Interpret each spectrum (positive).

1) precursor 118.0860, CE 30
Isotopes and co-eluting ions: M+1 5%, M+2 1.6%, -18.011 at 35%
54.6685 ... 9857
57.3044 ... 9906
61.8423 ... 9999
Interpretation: Tentative composition C5H12NO2+. A better scan would help confirm this. Some main peaks are unassigned, so the spectrum may be mixed. Elutes at 19.9 min.

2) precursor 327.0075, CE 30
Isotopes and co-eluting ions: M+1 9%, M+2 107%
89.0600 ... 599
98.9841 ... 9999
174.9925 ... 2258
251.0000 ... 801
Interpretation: Tentative composition C9H19Cl3O4P+. Elutes at 19.9 min.
Chance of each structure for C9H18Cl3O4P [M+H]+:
- Tris(2-chloropropyl) phosphate, CC(Cl)COP(=O)(OCC(C)Cl)OCC(C)Cl 19%
- Tris(1-chloro-2-propyl)phosphate, CC(CCl)OP(=O)(OC(C)CCl)OC(C)CCl 17%
- bis(1-chloropropan-2-yl) 2-chloropropyl phosphate, CC(Cl)COP(=O)(OC(C)CCl)OC(C)CCl 6%
- 1-chloropropan-2-yl bis(2-chloropropyl) phosphate, CC(Cl)COP(=O)(OCC(C)Cl)OC(C)CCl 4%
- Tris(3-chloropropyl) phosphate, O=P(OCCCCl)(OCCCCl)OCCCCl 4%
- something else 50%

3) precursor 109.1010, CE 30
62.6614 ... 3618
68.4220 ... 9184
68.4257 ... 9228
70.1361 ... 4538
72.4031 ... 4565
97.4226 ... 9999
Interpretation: Tentative composition C8H13+. May be an in-source fragment. Some main peaks are unassigned, so the spectrum may be mixed. The spectrum may be mixed. Elutes at 19.9 min.

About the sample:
MS platform: Thermo Scientific Q Exactive Plus
